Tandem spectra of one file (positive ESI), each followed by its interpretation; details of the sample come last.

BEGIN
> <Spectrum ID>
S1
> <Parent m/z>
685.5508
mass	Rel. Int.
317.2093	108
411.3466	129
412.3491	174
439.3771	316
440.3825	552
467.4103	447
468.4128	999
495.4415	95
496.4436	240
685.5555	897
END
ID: Composition C45H74NaO3+; not identified further. This ion alone may not settle the call. Much of the strong signal is not assigned to this ion. Retention time: 9.1 min.

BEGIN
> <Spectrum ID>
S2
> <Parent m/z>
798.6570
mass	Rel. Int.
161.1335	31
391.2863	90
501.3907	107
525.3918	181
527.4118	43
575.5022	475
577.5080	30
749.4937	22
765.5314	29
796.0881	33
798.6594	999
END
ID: Best ion formula, uncertain: C50H88NO6+. Retention time: 9.4 min.
Peak assignments: m/z 161.1335 C12H17+ | m/z 391.2863 C24H39O4+ | m/z 525.3918 C34H53O4+ | m/z 527.4118 C34H55O4+ | m/z 575.5022 C37H67O4+ | m/z 798.6594 C50H88NO6+ precursor

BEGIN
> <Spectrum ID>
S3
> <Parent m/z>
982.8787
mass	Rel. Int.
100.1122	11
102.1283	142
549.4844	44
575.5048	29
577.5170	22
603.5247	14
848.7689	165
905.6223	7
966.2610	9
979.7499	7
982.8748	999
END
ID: Best ion formula, uncertain: C63H116NO6+. (p = 0.81). Retention time: 10.3 min.
Peak assignments: m/z 575.5048 C37H67O4+ | m/z 577.5170 C37H69O4+ | m/z 848.7689 C53H102NO6+ | m/z 982.8748 C63H116NO6+ precursor

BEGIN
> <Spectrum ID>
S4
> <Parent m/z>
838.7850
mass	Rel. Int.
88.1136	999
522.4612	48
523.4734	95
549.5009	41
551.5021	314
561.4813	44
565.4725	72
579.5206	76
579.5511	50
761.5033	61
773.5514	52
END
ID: Composition C52H104NO6+; not identified further. A better scan would help confirm this. Retention time: 10.1 min.

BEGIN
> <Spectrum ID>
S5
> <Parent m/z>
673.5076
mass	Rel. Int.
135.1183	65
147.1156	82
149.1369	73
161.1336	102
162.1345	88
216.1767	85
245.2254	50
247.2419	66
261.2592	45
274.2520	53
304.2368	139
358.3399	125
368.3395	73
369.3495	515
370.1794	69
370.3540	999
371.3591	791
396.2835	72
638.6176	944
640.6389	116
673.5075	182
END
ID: Reads as inorganic or metal-containing ion. A better scan would help confirm this. (p = 0.74). Retention time: 9.3 min.

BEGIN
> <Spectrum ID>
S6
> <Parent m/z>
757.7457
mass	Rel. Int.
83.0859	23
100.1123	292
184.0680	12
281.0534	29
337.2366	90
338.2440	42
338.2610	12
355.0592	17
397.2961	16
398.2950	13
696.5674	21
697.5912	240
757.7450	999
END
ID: Fragments with one fitting formula: 100.1123 C6H14N+, 83.0859 C6H11+. Retention time: 9.3 min.

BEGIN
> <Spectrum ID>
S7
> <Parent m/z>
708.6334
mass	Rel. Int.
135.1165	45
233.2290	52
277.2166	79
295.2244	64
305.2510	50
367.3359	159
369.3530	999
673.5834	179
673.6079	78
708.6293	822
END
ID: [M+NH4]+ of C47H78O3; a weak lead is CCCc1oc(CCCCCCCCCCC(=O)OC2CCC3(C)C(=CCC4C3CCC3(C)C(C(C)CCCC(C)C)CCC43)C2)c(C)c1C or something close to it. Likely class: Steroids and steroid derivatives. (p = 0.52). Retention time: 9.5 min.
Peak assignments: m/z 135.1165 C10H15+ | m/z 277.2166 C18H29O2+ | m/z 367.3359 C27H43+ | m/z 369.3530 C27H45+ | m/z 708.6293 C47H82NO3+ precursor

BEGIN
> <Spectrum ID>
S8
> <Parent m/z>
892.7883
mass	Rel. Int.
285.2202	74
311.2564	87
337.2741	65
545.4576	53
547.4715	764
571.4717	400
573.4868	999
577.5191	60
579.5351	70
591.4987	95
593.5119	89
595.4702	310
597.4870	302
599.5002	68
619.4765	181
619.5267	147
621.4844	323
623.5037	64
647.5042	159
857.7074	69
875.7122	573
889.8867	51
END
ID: Best ion formula, uncertain: C55H106NO7+. Retention time: 9.8 min.

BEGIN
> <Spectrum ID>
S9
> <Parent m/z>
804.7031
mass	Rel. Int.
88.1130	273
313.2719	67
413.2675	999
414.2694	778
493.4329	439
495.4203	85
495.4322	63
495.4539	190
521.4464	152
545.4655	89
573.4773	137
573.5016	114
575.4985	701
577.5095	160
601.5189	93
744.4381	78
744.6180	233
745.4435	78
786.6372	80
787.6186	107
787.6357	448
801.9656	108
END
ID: Best ion formula, uncertain: C50H94NO6+. A better scan would help confirm this. Retention time: 9.1 min.

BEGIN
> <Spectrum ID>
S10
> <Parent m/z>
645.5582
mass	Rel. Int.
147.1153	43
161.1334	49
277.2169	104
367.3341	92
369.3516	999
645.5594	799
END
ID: A weak lead: CE 18:4, C45H72O2, [M+H]+. (p = 0.60). Retention time: 9.1 min.
Peak assignments: m/z 161.1334 C12H17+ | m/z 277.2169 C18H29O2+ | m/z 367.3341 C27H43+ | m/z 369.3516 C27H45+ | m/z 645.5594 C45H73O2+ precursor

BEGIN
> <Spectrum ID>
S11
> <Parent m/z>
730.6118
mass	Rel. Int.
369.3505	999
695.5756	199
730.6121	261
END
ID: Likely the lipid CE 22:6;O (C49H76O3, [M+NH4]+). (p = 0.85). Retention time: 9.2 min.
Peak assignments: m/z 369.3505 C27H45+ | m/z 695.5756 C49H75O2+ (H2O + NH3 lost) | m/z 730.6121 C49H80NO3+ precursor

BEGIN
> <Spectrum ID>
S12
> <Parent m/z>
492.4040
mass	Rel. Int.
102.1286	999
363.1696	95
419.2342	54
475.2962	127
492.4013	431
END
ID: Fragments with one fitting formula: 102.1286 C6H16N+. Candidate ion formulas, none certain: C30H54NO4+ (41% of fragment height). Retention time: 9.1 min.

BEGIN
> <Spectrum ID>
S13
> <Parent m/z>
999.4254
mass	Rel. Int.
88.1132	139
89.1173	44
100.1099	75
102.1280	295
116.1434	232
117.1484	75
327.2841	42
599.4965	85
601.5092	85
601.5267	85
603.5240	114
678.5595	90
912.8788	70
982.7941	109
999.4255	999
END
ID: Fragments with one fitting formula: 116.1434 C7H18N+, 102.1280 C6H16N+. Retention time: 10.5 min.

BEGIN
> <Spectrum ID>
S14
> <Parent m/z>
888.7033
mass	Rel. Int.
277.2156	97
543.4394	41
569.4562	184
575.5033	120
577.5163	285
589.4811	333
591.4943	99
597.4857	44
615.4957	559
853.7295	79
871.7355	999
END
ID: Composition C57H94NO6+; not identified further. Likely class: Glycerolipids. (p = 0.98). Retention time: 9.5 min.
Peak assignments: m/z 277.2156 C18H29O2+ | m/z 543.4394 C35H59O4+ | m/z 569.4562 C37H61O4+ | m/z 575.5033 C37H67O4+ | m/z 577.5163 C37H69O4+ | m/z 589.4811 C37H65O5+ | m/z 597.4857 C39H65O4+ | m/z 615.4957 C39H67O5+

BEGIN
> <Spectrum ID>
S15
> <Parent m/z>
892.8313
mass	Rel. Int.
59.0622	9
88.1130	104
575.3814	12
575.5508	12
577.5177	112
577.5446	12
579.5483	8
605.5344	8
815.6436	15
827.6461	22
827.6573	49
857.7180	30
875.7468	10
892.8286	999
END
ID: Best ion formula, uncertain: C56H110NO6+. (p = 0.86). Retention time: 10.4 min.
Peak assignments: m/z 577.5177 C37H69O4+ | m/z 892.8286 C56H110NO6+ precursor

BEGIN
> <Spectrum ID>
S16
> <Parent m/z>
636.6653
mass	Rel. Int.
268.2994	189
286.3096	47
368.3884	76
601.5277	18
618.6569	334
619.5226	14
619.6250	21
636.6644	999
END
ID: [M+H]+ of C42H85NO2; a weak lead is N-[(2S,3R)-3-hydroxyoctadecan-2-yl]tetracosanamide, CCCCCCCCCCCCCCCCCCCCCCCC(=O)NC(C)C(O)CCCCCCCCCCCCCCC or something close to it. (p = 0.53). Retention time: 9.4 min.
Peak assignments: m/z 268.2994 C18H38N+ | m/z 286.3096 C18H40NO+ | m/z 368.3884 C24H50NO+ | m/z 618.6569 C42H84NO+ (H2O lost) | m/z 636.6644 C42H86NO2+ precursor
Structure candidates for C42H85NO2 [M+H]+, most likely first: N-[(2S,3R)-3-hydroxyoctadecan-2-yl]tetracosanamide, CCCCCCCCCCCCCCCCCCCCCCCC(=O)NC(C)C(O)CCCCCCCCCCCCCCC 53% | N-(1-hydroxyoctadecan-2-yl)tetracosanamide, CCCCCCCCCCCCCCCCCCCCCCCC(=O)NC(CO)CCCCCCCCCCCCCCCC 5% | something else 42%

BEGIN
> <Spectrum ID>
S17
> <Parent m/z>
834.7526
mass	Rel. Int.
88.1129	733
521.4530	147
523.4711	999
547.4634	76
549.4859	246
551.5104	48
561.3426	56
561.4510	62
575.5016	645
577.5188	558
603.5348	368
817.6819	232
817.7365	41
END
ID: Best ion formula, uncertain: C52H100NO6+. (p = 0.63). Retention time: 9.6 min.
Peak assignments: m/z 523.4711 C33H63O4+ | m/z 549.4859 C35H65O4+ | m/z 575.5016 C37H67O4+ | m/z 577.5188 C37H69O4+ | m/z 603.5348 C39H71O4+

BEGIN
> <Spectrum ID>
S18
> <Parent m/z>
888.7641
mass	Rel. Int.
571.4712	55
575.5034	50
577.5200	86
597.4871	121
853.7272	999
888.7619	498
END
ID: Ion C55H102NO7+, likely [M+NH4]+ of C55H98O7; structure open. Likely class: Glycerolipids. (p = 0.97). Retention time: 9.1 min.
Peak assignments: m/z 571.4712 C37H63O4+ | m/z 575.5034 C37H67O4+ | m/z 577.5200 C37H69O4+ | m/z 853.7272 C55H97O6+ (H2O + NH3 lost) | m/z 888.7619 C55H102NO7+ precursor

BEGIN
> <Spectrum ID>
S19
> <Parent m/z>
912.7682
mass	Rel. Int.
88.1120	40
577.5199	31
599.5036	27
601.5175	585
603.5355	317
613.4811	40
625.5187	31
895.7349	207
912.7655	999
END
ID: Best ion formula, uncertain: C57H102NO7+. Retention time: 9.9 min.
Peak assignments: m/z 577.5199 C37H69O4+ | m/z 599.5036 C39H67O4+ | m/z 601.5175 C39H69O4+ | m/z 603.5355 C39H71O4+ | m/z 613.4811 C39H65O5+ | m/z 625.5187 C41H69O4+ | m/z 895.7349 C57H99O7+ (NH3 lost) | m/z 912.7655 C57H102NO7+ precursor

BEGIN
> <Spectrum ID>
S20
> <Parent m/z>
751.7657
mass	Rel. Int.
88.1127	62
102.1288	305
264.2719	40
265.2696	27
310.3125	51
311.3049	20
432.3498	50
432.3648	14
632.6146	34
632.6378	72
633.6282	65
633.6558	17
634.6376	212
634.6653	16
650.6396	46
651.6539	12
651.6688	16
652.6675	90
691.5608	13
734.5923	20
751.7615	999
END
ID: Fragments with one fitting formula: 102.1288 C6H16N+, 88.1127 C5H14N+. Candidate ion formulas, none certain: C48H99N2O3+ (49% of fragment height). Retention time: 9.0 min.

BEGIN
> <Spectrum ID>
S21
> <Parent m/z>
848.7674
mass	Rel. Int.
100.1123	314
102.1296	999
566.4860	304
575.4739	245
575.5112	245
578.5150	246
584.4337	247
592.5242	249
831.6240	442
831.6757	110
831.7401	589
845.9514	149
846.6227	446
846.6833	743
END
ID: Best ion formula, uncertain: C53H102NO6+. Retention time: 9.6 min.

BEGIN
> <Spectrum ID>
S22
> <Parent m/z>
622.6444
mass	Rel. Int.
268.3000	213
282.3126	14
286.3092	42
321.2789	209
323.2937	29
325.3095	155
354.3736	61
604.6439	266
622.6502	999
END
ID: Ion C41H84NO2+, likely [M+H]+ of C41H83NO2; structure open. (p = 0.98). Retention time: 9.1 min.
Peak assignments: m/z 268.3000 C18H38N+ | m/z 286.3092 C18H40NO+ | m/z 323.2937 C21H39O2+ | m/z 325.3095 C21H41O2+ | m/z 354.3736 C23H48NO+ | m/z 622.6502 C41H84NO2+ precursor
Structure candidates for C41H83NO2 [M+H]+, most likely first: CCCCCCCCCCCCCCCCCCCCCCC(=O)NC(C)C(O)CCCCCCCCCCCCCCC (in silico) 18% | something else 82%

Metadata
Organism listed for the study: Homo sapiens
Title: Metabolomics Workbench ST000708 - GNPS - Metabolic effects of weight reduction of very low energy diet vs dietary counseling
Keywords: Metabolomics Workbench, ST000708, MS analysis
